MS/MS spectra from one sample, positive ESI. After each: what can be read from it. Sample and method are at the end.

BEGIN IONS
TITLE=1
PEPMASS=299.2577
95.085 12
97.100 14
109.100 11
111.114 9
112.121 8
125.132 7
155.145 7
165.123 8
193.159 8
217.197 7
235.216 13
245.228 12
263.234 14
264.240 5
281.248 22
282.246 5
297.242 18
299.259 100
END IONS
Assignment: The ion is C18H35O3+. RT 6.7 min.

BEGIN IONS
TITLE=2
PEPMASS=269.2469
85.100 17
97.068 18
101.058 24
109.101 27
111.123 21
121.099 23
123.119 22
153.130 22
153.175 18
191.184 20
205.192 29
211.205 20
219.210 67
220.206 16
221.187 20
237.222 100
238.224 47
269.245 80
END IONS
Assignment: The ion is C17H33O2+. Possibly formed in the source. Much of the strong signal is not assigned to this ion. RT 6.7 min.

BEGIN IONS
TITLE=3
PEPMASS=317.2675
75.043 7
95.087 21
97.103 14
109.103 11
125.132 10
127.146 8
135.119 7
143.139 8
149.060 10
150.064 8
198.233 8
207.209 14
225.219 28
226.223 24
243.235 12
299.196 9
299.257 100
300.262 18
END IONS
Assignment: C18H37O4+; most likely C18H36O4 as [M+H]+. No structure assigned. This scan alone may not settle the call. Confidence 0.89. RT 6.7 min.
Fragment ions: m/z 75.043 C3H7O2+; m/z 125.132 C9H17+; m/z 207.209 C15H27+; m/z 225.219 C15H29O+ (loss of C3H8O3); m/z 299.257 C18H35O3+ (loss of H2O)

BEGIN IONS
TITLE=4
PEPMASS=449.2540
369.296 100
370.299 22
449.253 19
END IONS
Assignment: [M+Na]+ of C20H42O7S; probably 2-[2-(2-tetradecoxyethoxy)ethoxy]ethyl hydrogen sulfate, CCCCCCCCCCCCCCOCCOCCOCCOS(=O)(=O)O or a near isomer. Class: Organic sulfuric acids and derivatives. Confidence 0.79. RT 6.8 min.
Fragment ions: m/z 369.296 C20H42NaO4+ (loss of SO3); m/z 449.253 C20H42NaO7S+ (precursor)
Possible structures for C20H42O7S [M+Na]+ (probability): 2-[2-(2-tetradecoxyethoxy)ethoxy]ethyl hydrogen sulfate, CCCCCCCCCCCCCCOCCOCCOCCOS(=O)(=O)O 0.79; none of these 0.21

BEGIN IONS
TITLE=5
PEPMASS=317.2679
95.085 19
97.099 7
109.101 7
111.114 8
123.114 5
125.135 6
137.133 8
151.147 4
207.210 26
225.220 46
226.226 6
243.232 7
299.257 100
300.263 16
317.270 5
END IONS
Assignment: Probably MG 15:0, C18H36O4, as [M+H]+. Confidence 0.81. RT 6.8 min.
Fragment ions: m/z 95.085 C7H11+; m/z 109.101 C8H13+; m/z 137.133 C10H17+; m/z 207.210 C15H27+; m/z 225.220 C15H29O+ (loss of C3H8O3); m/z 243.232 C15H31O2+ (loss of C3H6O2); m/z 299.257 C18H35O3+ (loss of H2O); m/z 317.270 C18H37O4+ (precursor)

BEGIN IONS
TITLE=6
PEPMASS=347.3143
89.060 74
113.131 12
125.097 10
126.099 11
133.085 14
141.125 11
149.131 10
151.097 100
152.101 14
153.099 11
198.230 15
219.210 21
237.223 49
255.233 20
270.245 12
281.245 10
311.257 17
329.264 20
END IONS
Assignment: C20H43O4+; most likely C20H42O4 as [M+H]+. No structure assigned. RT 6.8 min.

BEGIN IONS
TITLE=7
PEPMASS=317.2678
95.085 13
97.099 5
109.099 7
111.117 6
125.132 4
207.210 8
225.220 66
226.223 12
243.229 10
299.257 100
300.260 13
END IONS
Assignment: Probably MG 15:0, C18H36O4, as [M+H]+. Confidence 0.81. RT 6.8 min.
Fragment ions: m/z 95.085 C7H11+; m/z 111.117 C8H15+; m/z 207.210 C15H27+; m/z 225.220 C15H29O+ (loss of C3H8O3); m/z 243.229 C15H31O2+ (loss of C3H6O2); m/z 299.257 C18H35O3+ (loss of H2O)

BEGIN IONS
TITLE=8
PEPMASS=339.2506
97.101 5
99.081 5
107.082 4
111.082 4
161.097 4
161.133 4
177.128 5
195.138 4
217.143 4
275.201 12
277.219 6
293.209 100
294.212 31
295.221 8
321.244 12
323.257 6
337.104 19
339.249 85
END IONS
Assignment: C20H35O4+; most likely C20H34O4 as [M+H]+. No structure assigned. This scan alone may not settle the call. Confidence 0.82. RT 6.8 min.
Fragment ions: m/z 97.101 C7H13+; m/z 99.081 C6H11O+; m/z 177.128 C12H17O+; m/z 275.201 C18H27O2+ (loss of C2H8O2); m/z 293.209 C18H29O3+ (loss of C2H6O); m/z 321.244 C20H33O3+ (loss of H2O); m/z 339.249 C20H35O4+ (precursor)

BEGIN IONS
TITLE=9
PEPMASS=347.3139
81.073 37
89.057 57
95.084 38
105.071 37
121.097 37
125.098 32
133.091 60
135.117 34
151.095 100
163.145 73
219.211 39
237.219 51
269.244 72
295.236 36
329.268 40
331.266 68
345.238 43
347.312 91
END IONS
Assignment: The ion is C20H43O4+. This scan alone may not settle the call. Much of the strong signal is not assigned to this ion. RT 6.8 min.

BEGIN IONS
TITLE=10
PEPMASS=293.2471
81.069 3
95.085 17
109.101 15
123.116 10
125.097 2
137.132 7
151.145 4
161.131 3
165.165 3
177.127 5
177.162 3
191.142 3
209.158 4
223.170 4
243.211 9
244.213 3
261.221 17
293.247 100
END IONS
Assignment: A weak lead: FA 18:3 methyl ester, C19H32O2, [M+H]+. Confidence 0.55. RT 6.8 min.
Fragment ions: m/z 81.069 C6H9+; m/z 95.085 C7H11+; m/z 109.101 C8H13+; m/z 123.116 C9H15+; m/z 137.132 C10H17+; m/z 177.127 C12H17O+; m/z 177.162 C13H21+; m/z 191.142 C13H19O+; m/z 223.170 C14H23O2+ (loss of C5H10); m/z 243.211 C18H27+ (loss of CH6O2); m/z 261.221 C18H29O+ (loss of CH4O); m/z 293.247 C19H33O2+ (precursor)

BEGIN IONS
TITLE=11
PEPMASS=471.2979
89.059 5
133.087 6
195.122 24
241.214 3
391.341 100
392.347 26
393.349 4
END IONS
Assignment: [M+H]+ of C22H46O8S; probably CCCCCCCCCCCCCCOCCOCCOCCOCCOS(=O)(=O)O or a near isomer. Class: Organic sulfuric acids and derivatives. Confidence 0.72. RT 6.8 min.
Fragment ions: m/z 89.059 C4H9O2+; m/z 133.087 C6H13O3+; m/z 195.122 C8H19O5+; m/z 391.341 C22H47O5+ (loss of SO3)
Possible structures for C22H46O8S [M+H]+ (probability): CCCCCCCCCCCCCCOCCOCCOCCOCCOS(=O)(=O)O 0.72; none of these 0.28

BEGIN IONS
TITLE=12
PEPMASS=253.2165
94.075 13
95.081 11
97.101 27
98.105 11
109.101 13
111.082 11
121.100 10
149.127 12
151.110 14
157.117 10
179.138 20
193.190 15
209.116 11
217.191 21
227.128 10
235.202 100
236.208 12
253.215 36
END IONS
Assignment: The ion is C16H29O2+. RT 6.8 min.

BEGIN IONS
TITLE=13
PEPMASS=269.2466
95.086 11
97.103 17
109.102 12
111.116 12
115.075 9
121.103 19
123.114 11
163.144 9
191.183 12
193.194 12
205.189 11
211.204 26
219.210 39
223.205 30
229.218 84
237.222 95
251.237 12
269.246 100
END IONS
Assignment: A weak lead: FA 16:1 methyl ester, C17H32O2, [M+H]+. This scan alone may not settle the call. Confidence 0.69. RT 6.8 min.
Fragment ions: m/z 95.086 C7H11+; m/z 109.102 C8H13+; m/z 111.116 C8H15+; m/z 115.075 C6H11O2+; m/z 193.194 C14H25+ (loss of C3H8O2); m/z 211.204 C14H27O+ (loss of C3H6O); m/z 219.210 C16H27+ (loss of CH6O2); m/z 223.205 C15H27O+ (loss of C2H6O); m/z 237.222 C16H29O+ (loss of CH4O); m/z 251.237 C17H31O+ (loss of H2O); m/z 269.246 C17H33O2+ (precursor)

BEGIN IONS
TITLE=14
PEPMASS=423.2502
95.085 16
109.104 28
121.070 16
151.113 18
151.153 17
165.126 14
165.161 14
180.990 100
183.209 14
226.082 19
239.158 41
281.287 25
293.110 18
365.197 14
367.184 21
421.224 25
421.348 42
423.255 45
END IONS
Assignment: C20H40O7P+; most likely C20H39O7P as [M+H]+. No structure assigned. RT 6.8 min.

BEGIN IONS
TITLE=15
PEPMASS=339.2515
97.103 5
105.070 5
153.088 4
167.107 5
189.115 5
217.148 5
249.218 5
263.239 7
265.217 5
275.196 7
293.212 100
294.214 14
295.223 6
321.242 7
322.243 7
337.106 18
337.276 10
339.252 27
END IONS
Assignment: C20H35O4+; most likely C20H34O4 as [M+H]+. No structure assigned. Confidence 0.88. RT 6.8 min.
Fragment ions: m/z 105.070 C8H9+; m/z 167.107 C10H15O2+; m/z 265.217 C17H29O2+ (loss of C3H6O2); m/z 293.212 C18H29O3+ (loss of C2H6O); m/z 321.242 C20H33O3+ (loss of H2O); m/z 339.252 C20H35O4+ (precursor)

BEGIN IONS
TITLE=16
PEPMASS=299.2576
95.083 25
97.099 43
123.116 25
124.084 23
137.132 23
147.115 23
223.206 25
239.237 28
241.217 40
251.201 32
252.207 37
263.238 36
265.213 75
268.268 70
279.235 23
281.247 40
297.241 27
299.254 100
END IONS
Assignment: Precursor loses H2O to 281.247, C2H4O2 to 239.237. Low-mass fragments fit 137.132 C10H17+. RT 6.8 min.

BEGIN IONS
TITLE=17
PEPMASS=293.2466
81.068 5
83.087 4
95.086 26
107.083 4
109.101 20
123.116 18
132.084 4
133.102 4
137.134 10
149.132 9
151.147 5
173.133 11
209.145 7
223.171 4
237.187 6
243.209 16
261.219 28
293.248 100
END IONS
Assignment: A weak lead: FA 18:3 methyl ester, C19H32O2, [M+H]+. Confidence 0.53. RT 6.9 min.
Fragment ions: m/z 95.086 C7H11+; m/z 109.101 C8H13+; m/z 123.116 C9H15+; m/z 133.102 C10H13+; m/z 149.132 C11H17+; m/z 151.147 C11H19+; m/z 243.209 C18H27+ (loss of CH6O2); m/z 261.219 C18H29O+ (loss of CH4O); m/z 293.248 C19H33O2+ (precursor)

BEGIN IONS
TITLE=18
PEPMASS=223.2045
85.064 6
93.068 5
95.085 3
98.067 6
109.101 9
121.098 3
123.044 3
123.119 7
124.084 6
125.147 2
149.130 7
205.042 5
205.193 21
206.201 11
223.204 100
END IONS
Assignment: C15H27O+; most likely C15H26O as [M+H]+. No structure assigned. RT 6.9 min.

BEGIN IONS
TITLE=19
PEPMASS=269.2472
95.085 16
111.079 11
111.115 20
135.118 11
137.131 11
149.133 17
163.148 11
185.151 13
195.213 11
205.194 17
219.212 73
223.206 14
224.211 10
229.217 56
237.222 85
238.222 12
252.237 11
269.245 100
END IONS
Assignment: A weak lead: FA 16:1 methyl ester, C17H32O2, [M+H]+. This scan alone may not settle the call. Confidence 0.60. RT 6.9 min.
Fragment ions: m/z 95.085 C7H11+; m/z 111.115 C8H15+; m/z 137.131 C10H17+; m/z 205.194 C15H25+ (loss of C2H8O2); m/z 219.212 C16H27+ (loss of CH6O2); m/z 223.206 C15H27O+ (loss of C2H6O); m/z 229.217 C14H29O2+ (loss of C3H4); m/z 237.222 C16H29O+ (loss of CH4O); m/z 269.245 C17H33O2+ (precursor)

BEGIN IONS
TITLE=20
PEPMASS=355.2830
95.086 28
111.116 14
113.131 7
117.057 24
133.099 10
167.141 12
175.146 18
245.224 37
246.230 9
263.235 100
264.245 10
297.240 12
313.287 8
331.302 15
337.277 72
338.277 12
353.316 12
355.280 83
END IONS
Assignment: A weak lead: MG 18:2, C21H38O4, [M+H]+. Confidence 0.58. RT 6.9 min.
Fragment ions: m/z 95.086 C7H11+; m/z 111.116 C8H15+; m/z 113.131 C8H17+; m/z 245.224 C18H29+; m/z 263.235 C18H31O+ (loss of C3H8O3); m/z 297.240 C18H33O3+ (loss of C3H6O); m/z 355.280 C21H39O4+ (precursor)

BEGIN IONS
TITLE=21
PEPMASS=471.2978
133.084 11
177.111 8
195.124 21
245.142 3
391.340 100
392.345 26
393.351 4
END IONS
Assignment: Tentative composition C22H47O8S+. Another ion of the same compound would help confirm this. Confidence 0.68. RT 6.9 min.
Fragment ions: m/z 177.111 C8H17O4+; m/z 391.340 C22H47O5+ (loss of SO3)

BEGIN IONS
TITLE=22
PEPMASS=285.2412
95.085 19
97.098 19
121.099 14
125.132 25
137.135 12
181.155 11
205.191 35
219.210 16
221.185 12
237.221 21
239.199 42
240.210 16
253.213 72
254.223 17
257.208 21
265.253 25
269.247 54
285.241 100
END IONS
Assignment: Tentative composition C17H33O3+. RT 6.9 min.

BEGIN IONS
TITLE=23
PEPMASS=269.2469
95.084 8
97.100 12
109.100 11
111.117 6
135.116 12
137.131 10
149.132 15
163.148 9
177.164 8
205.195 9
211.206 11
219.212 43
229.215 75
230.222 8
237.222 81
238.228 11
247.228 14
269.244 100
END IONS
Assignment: The ion is C17H33O2+. Class: Fatty Acyls. Confidence 1.00. RT 6.9 min.
Fragment ions: m/z 95.084 C7H11+; m/z 97.100 C7H13+; m/z 109.100 C8H13+; m/z 111.117 C8H15+; m/z 135.116 C10H15+; m/z 137.131 C10H17+; m/z 205.195 C15H25+ (loss of C2H8O2); m/z 211.206 C14H27O+ (loss of C3H6O); m/z 229.215 C14H29O2+ (loss of C3H4); m/z 237.222 C16H29O+ (loss of CH4O); m/z 269.244 C17H33O2+ (precursor)

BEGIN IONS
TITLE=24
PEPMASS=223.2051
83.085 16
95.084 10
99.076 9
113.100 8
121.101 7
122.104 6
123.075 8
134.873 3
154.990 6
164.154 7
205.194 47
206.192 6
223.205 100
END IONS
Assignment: C15H27O+; most likely C15H26O as [M+H]+. No structure assigned. Confidence 0.89. RT 6.9 min.
Fragment ions: m/z 83.085 C6H11+; m/z 95.084 C7H11+; m/z 121.101 C9H13+; m/z 205.194 C15H25+ (loss of H2O); m/z 223.205 C15H27O+ (precursor)
Possible structures for C15H26O [M+H]+ (probability): Guaiol(-), CC1CCC(C(C)(C)O)CC2=C1CCC2C 0.16; none of these 0.84

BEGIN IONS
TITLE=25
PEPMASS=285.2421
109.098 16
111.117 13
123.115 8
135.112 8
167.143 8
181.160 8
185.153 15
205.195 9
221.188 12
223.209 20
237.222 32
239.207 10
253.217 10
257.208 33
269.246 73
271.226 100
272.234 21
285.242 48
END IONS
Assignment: Tentative composition C17H33O3+. Confidence 0.58. RT 6.9 min.
Fragment ions: m/z 111.117 C8H15+; m/z 167.143 C11H19O+; m/z 181.160 C12H21O+; m/z 185.153 C11H21O2+; m/z 205.195 C15H25+ (loss of C2H8O3); m/z 221.188 C15H25O+ (loss of C2H8O2); m/z 237.222 C16H29O+ (loss of CH4O2); m/z 253.217 C16H29O2+ (loss of CH4O); m/z 257.208 C15H29O3+ (loss of C2H4); m/z 271.226 C16H31O3+ (loss of CH2); m/z 285.242 C17H33O3+ (precursor)

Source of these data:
Species: Homo sapiens
Acquired on: maXis
Preparation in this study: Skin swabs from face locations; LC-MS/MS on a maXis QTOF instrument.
Material: facial skin swab
Time: day 1, 8 hours after first use
Treatment: Colgate facial cleanser
Dataset: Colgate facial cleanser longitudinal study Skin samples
